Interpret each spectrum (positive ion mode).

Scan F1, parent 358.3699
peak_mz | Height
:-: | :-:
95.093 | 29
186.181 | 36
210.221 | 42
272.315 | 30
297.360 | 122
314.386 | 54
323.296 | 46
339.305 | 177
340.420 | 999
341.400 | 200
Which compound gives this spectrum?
Ion formula probably C22H48NO2+. Much of the strong signal is not assigned to this ion. tR 868 s.

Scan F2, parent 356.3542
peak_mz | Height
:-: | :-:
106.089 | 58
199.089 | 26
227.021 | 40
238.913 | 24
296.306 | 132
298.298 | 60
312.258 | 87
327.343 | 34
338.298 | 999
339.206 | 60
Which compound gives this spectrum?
Ion formula probably C22H46NO2+. Much of the strong signal is not assigned to this ion. tR 871 s.

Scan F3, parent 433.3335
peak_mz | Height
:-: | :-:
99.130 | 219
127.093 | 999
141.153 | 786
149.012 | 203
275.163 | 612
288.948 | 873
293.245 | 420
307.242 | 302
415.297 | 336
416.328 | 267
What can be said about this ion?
Ion formula probably C27H45O4+. A better scan would help confirm this. Much of the strong signal is not assigned to this ion. tR 872 s.

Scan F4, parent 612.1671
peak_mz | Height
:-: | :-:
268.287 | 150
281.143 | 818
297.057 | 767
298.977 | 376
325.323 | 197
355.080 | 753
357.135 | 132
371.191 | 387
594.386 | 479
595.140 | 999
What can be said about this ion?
Reads as siloxane background ion. A better scan would help confirm this. Confidence 0.93. tR 874 s.

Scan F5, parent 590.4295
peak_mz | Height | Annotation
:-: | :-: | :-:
121.066 | 170 | C8H9O+
131.071 | 80 | C6H11O3+
133.087 | 999 | 
147.081 | 80 | C10H11O+
165.092 | 337 | C10H13O2+
177.113 | 267 | 
209.119 | 148 | 
247.207 | 425 | C17H27O+
291.234 | 673 | C19H31O2+
396.881 | 82 | 
Which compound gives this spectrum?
[M+NH4]+ of C31H56O9; a weak lead is CCCCCCCCCc1ccc(OCCOCCOCCOCCOCCOCCOCCOCCO)cc1 or something close to it. Confidence 0.52. tR 876 s.
Ranked candidates for C31H56O9 [M+NH4]+: 33% CCCCCCCCCc1ccc(OCCOCCOCCOCCOCCOCCOCCOCCO)cc1; 4% CCC(C)CCC(CC)c1ccc(OCCOCCOCCOCCOCCOCCOCCOCCO)cc1; 4% CCCCCCC(C)(C)c1ccc(OCCOCCOCCOCCOCCOCCOCCOCCO)cc1; 3% CCCCC(CCCC)c1ccc(OCCOCCOCCOCCOCCOCCOCCOCCO)cc1; 56% other

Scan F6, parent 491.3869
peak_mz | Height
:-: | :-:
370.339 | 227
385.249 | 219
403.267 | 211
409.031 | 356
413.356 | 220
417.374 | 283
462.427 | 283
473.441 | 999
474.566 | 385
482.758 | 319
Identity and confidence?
Ion formula C29H51N2O4+; adduct and structure open. A better scan would help confirm this. Much of the strong signal is not assigned to this ion. tR 877 s.

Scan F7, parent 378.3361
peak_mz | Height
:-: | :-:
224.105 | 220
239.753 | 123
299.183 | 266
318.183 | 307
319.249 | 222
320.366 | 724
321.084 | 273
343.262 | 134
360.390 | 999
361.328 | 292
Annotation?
Ion formula probably C22H45NNaO2+. Another ion of the same compound would help confirm this. Much of the strong signal is not assigned to this ion. tR 880 s.

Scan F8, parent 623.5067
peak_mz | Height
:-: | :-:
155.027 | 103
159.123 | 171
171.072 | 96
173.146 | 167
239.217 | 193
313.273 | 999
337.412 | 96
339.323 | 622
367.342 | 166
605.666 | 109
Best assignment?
Ion formula probably C41H67O4+. A better scan would help confirm this. tR 880 s.

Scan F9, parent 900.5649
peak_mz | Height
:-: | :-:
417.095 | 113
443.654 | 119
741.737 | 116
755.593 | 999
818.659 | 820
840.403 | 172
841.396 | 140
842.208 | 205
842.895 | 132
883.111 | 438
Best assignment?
Ion formula probably C47H83NO13P+. A better scan would help confirm this. Much of the strong signal is not assigned to this ion. tR 884 s.

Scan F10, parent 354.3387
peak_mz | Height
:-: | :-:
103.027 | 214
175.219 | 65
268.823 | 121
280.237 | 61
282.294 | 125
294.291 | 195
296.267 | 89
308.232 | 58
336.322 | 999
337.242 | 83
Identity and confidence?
Ion formula probably C22H44NO2+. A better scan would help confirm this. Much of the strong signal is not assigned to this ion. tR 885 s.

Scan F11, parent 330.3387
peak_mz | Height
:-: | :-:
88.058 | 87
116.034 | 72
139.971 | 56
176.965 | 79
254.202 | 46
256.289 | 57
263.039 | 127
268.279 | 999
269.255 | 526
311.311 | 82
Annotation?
Ion formula probably C20H44NO2+. Much of the strong signal is not assigned to this ion. tR 887 s.

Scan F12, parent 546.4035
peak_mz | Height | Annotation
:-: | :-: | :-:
121.066 | 270 | C8H9O+
133.087 | 999 | 
147.081 | 135 | C10H11O+
165.092 | 389 | C10H13O2+
177.114 | 285 | 
209.119 | 245 | C12H17O3+
247.207 | 558 | C17H27O+
273.223 | 89 | C19H29O+
291.234 | 828 | C19H31O2+
403.236 | 142 | C20H35O8+
Best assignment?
[M+NH4]+ of C29H52O8; a weak lead is CCCCCCCCCc1ccc(OCCOCCOCCOCCOCCOCCOCCO)cc1 or something close to it. Confidence 0.51. tR 888 s.
Ranked candidates for C29H52O8 [M+NH4]+: 21% CCCCCCCCCc1ccc(OCCOCCOCCOCCOCCOCCOCCO)cc1; 17% CCCCCCC(C)(C)c1ccc(OCCOCCOCCOCCOCCOCCOCCO)cc1; 62% other

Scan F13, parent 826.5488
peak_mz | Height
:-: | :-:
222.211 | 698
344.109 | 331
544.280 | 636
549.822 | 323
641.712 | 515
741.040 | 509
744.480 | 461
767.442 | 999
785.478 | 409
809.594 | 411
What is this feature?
Ion formula probably C41H81NO13P+. Another ion of the same compound would help confirm this. Much of the strong signal is not assigned to this ion. tR 890 s.

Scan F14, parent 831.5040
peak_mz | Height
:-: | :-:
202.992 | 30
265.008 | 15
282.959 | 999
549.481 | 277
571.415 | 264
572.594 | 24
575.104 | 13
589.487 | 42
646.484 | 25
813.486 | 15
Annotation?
Ion formula C41H77NaO13P+; adduct and structure open. A better scan would help confirm this. tR 891 s.

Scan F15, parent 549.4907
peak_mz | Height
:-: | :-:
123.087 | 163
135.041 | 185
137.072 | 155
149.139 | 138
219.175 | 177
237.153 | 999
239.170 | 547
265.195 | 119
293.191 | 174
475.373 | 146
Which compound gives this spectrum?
Ion formula C35H65O4+; adduct and structure open. A better scan would help confirm this. Much of the strong signal is not assigned to this ion. tR 892 s.

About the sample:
Sample origin: Homo sapiens
Mass spectrometer: LTQ Orbitrap Velos
Run details: strain: HEK293T; material: cells; treatment: viral protein NSP11 plasmid; time: 48 h
Dataset: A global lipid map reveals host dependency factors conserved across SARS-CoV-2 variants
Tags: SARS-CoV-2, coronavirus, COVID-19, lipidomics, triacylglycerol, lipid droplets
